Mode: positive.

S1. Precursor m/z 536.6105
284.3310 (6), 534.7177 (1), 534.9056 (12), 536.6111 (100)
C37H78N+; most likely C37H78N as [M]+. No structure assigned. RT 10.3 min.

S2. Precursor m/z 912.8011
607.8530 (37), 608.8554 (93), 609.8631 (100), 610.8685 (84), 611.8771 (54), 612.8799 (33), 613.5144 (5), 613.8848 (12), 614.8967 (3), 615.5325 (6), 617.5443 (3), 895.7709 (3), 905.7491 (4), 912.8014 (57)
Composition C58H106NO6+; not identified further. This scan alone may not settle the call. Much of the strong signal is not assigned to this ion. RT 10.4 min.

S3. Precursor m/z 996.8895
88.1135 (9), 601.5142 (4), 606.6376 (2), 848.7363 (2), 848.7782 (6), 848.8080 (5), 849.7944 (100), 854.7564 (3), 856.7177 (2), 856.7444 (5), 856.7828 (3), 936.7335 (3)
Best ion formula, uncertain: C64H118NO6+. RT 10.5 min.
Peaks:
- 848.8080 C54H106NO5+
- 849.7944 C54H105O6+
- 856.7444 C54H98NO6+

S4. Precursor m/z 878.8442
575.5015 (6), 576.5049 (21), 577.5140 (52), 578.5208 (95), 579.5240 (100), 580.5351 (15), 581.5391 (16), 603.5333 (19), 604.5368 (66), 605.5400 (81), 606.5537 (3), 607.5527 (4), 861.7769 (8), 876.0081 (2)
Best ion formula, uncertain: C56H112NO5+. Much of the strong signal is not assigned to this ion. RT 10.6 min.

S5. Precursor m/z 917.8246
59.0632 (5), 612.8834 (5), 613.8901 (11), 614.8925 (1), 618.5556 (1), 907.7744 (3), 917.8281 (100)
Composition C57H109N2O6+; not identified further. This ion alone may not settle the call. RT 10.6 min.

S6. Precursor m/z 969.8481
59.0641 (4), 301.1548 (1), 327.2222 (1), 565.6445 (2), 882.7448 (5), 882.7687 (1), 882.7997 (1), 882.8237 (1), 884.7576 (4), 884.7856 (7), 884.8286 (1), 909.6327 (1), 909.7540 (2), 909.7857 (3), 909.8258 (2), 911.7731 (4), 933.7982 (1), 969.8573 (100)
Best ion formula, uncertain: C61H113N2O6+. This ion alone may not settle the call. (p = 0.79). RT 10.7 min.
Peaks:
- 301.1548 C17H21N2O3+
- 882.7687 C57H102O6+•
- 882.8237 C58H108NO4+ (loss of C3H5NO2)
- 884.7576 C55H100N2O6+•
- 884.7856 C60H102NO3+ (loss of CH11NO3)
- 909.7857 C59H105O6+ (loss of C2H8N2)
- 909.8258 C60H109O5+ (loss of CH4N2O)
- 969.8573 C61H113N2O6+ (precursor)

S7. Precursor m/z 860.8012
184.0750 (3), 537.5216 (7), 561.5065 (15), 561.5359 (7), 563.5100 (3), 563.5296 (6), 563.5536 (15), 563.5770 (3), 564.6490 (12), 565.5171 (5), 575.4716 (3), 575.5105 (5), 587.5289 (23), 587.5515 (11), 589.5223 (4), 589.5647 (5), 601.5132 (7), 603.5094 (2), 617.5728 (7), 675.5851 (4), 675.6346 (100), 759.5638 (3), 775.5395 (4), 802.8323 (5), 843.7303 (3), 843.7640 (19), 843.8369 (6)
Composition C55H106NO5+; not identified further. This scan alone may not settle the call. RT 10.8 min.

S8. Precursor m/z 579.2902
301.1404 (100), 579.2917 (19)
Composition C32H44NaO8+; not identified further. This scan alone may not settle the call. (p = 0.92). RT 11.0 min.
Peaks:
- 301.1404 C16H22NaO4+
- 579.2917 C32H44NaO8+ (precursor)

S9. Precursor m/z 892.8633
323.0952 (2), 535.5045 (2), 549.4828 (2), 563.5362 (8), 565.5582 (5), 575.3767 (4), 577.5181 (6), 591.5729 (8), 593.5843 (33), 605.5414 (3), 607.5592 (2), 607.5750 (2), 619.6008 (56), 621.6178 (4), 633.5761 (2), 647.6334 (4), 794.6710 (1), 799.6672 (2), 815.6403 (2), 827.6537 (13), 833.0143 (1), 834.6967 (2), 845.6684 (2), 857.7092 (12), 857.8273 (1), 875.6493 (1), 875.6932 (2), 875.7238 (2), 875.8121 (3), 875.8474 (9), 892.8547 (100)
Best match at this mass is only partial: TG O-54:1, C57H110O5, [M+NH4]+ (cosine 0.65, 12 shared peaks). RT 11.4 min.

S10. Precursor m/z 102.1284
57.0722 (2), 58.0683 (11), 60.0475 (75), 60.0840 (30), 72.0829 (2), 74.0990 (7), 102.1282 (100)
Best ion formula, uncertain: C6H16N+. RT 11.5 min.

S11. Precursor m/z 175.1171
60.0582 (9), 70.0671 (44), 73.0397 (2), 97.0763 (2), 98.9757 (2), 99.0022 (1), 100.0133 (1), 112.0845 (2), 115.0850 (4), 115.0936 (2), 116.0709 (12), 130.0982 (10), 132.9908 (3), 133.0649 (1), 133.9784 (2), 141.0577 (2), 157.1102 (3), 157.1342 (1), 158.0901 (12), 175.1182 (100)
Best ion formula, uncertain: C6H15N4O2+. This scan alone may not settle the call. RT 11.6 min.

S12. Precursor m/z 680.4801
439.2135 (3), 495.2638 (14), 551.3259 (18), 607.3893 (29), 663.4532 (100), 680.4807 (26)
Likely Tris(2,4-di-tert-butylphenyl)phosphate, CC(C)(C)c1ccc(OP(=O)(Oc2ccc(C(C)(C)C)cc2C(C)(C)C)Oc2ccc(C(C)(C)C)cc2C(C)(C)C)c(C(C)(C)C)c1 or a close isomer (C42H63O4P, [M+NH4]+). Class: Organic phosphoric acids and derivatives. (p = 0.78). RT 11.7 min.
Peaks:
- 495.2638 C30H40O4P+
- 551.3259 C34H48O4P+
- 607.3893 C38H56O4P+ (loss of C4H11N)
- 663.4532 C42H64O4P+ (loss of NH3)
- 680.4807 C42H67NO4P+ (precursor)
Chance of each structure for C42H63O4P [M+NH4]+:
- 0.36 Tris(2,4-di-tert-butylphenyl)phosphate, CC(C)(C)c1ccc(OP(=O)(Oc2ccc(C(C)(C)C)cc2C(C)(C)C)Oc2ccc(C(C)(C)C)cc2C(C)(C)C)c(C(C)(C)C)c1
- 0.04 tris(3,5-ditert-butylphenyl) phosphate, CC(C)(C)c1cc(OP(=O)(Oc2cc(C(C)(C)C)cc(C(C)(C)C)c2)Oc2cc(C(C)(C)C)cc(C(C)(C)C)c2)cc(C(C)(C)C)c1
- 0.60 something else

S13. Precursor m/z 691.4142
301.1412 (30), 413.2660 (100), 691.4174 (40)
Composition C40H60NaO8+; not identified further. This scan alone may not settle the call. (p = 0.92). RT 11.7 min.
Peaks:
- 301.1412 C16H22NaO4+
- 691.4174 C40H60NaO8+ (precursor)

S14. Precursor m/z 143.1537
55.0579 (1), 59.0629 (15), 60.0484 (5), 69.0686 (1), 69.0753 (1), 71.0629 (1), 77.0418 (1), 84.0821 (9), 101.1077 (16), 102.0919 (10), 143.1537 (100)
Best ion formula, uncertain: C8H19N2+. This scan alone may not settle the call. RT 11.8 min.

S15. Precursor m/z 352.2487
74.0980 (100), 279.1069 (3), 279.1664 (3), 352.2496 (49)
Composition C20H34NO4+; not identified further. This scan alone may not settle the call. RT 11.8 min.

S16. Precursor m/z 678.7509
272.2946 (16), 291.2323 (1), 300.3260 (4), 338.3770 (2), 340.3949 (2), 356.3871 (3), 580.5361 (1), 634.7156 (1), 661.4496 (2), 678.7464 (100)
Candidate ion formulas, none certain: C46H96NO+ (score 0.26, explains 73%). RT 11.8 min.

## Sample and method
Source: Mus musculus
Sample metadata: treatment: high-fat diet; strain: C57BL/6; material: dorsal root ganglia; time: 16 weeks of age
Project: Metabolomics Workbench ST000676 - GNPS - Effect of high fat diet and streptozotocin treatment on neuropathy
